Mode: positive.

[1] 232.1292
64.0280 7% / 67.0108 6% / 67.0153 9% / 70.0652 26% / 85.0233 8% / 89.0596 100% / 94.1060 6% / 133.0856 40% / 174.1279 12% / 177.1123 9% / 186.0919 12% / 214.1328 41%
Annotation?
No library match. No formula scored well. Fragments with one fitting formula: 133.0856 C6H13O3+, 89.0596 C4H9O2+, 70.0652 C4H8N+. Often a marker: 133.0856 (polyethylene glycol unit), 89.0596 (polyethylene glycol unit), 70.0652 (proline immonium); isomers are possible. Observed at 10.1 min.

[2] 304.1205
93.0698 7% "C7H9+" / 127.0573 12% "C7H11S+ (loss of C6H11NO5)" / 146.0268 27% "C5H8NO2S+ (loss of C8H14O3)" / 158.0270 5% "C6H8NO2S+ (loss of C7H14O3)" / 182.1173 7% "C10H16NO2+ (loss of C3H6O3S)" / 190.0164 5% "C6H8NO4S+ (loss of C7H14O)" / 197.0632 7% "C10H13O2S+ (loss of C3H9NO3)" / 199.0782 10% "C10H15O2S+ (loss of C3H7NO3)" / 204.0328 9% "C7H10NO4S+ (loss of C6H12O)" / 216.0323 9% "C8H10NO4S+ (loss of C5H12O)" / 222.0936 5% "C12H16NOS+ (loss of CH6O4)" / 226.0892 18% "C11H16NO2S+ (loss of C2H6O3)" / 240.1043 12% "C12H18NO2S+ (loss of CH2O2 + H2O)" / 258.1115 13% / 286.0758 6% / 286.1087 50% / 287.1313 7% / 304.1205 100% "C13H22NO5S+ (precursor)"
What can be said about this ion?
Ion C13H22NO5S+, likely [M+H]+ of C13H21NO5S; structure open. Likely class: Carboxylic acids and derivatives. (p = 0.77). Observed at 10.1 min.

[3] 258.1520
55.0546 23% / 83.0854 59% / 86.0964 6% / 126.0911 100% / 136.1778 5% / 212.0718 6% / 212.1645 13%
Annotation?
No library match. Candidate ion formulas, none certain: C13H24NO2S+ (86% of fragment height). If C13H24NO2S+: main product ions: 212.1645 C12H22NO2+, 126.0911 C7H12NO+, 86.0964 C5H12N+, 83.0854 C6H11+, 55.0546 C4H7+. Observed at 10.2 min.

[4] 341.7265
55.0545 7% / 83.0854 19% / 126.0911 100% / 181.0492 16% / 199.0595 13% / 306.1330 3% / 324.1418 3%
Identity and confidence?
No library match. No formula scored well. Fragments with one fitting formula: 126.0911 C7H12NO+, 83.0854 C6H11+, 55.0545 C4H7+. Observed at 10.2 min.

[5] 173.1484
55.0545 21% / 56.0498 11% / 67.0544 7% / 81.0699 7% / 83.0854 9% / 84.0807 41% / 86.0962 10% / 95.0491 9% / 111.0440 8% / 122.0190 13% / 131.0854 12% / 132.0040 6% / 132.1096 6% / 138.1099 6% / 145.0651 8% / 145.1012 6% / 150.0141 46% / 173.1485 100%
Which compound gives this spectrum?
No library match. No formula scored well. Observed at 10.2 min.

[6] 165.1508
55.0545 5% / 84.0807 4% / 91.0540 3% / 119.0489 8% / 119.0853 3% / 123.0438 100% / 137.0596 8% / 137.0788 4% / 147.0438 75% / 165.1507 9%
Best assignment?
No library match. No formula scored well. Observed at 10.2 min.

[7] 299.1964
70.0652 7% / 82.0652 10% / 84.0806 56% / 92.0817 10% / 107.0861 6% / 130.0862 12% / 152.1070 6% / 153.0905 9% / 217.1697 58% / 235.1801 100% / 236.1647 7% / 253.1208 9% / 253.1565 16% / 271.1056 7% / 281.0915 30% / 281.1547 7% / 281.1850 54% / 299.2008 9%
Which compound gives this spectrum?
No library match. Candidate ion formulas, none certain: C15H27N2O4+ (68% of fragment height). Top candidate: [M+H]+ of C15H26N2O4. If C15H27N2O4+: main product ions: 281.1850 C15H25N2O3+, 236.1647 C14H22NO2+, 235.1801 C14H23N2O+, 217.1697 C14H21N2+, 153.0905 C9H13O2+, 152.1070 C9H14NO+, 130.0862 C6H12NO2+, 107.0861 C8H11+, 84.0806 C5H10N+, 82.0652 C5H8N+, 70.0652 C4H8N+. Mass differences fit H2O to 281.1850, CH2O2 + H2O to 235.1801. Observed at 10.2 min.

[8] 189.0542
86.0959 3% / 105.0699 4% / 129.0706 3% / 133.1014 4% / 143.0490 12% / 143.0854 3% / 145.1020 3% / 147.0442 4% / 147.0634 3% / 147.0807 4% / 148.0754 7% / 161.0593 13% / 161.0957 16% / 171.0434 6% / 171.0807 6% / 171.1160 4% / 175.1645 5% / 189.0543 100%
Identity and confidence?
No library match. No formula scored well. Mass differences fit H2O to 171.0434, CO to 161.0593, C2H2O to 147.0442, CH2O2 to 143.0490. Fragments with one fitting formula: 105.0699 C8H9+. Observed at 10.2 min.

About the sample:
Species: Homo sapiens
Preparation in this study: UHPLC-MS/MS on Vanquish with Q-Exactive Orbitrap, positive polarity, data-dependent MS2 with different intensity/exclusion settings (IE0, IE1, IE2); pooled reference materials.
Sample: material: stool; treatment: vegan diet; extract: wet; method: LC-MS/MS positive, data-dependent MS2 setting IE2
Dataset: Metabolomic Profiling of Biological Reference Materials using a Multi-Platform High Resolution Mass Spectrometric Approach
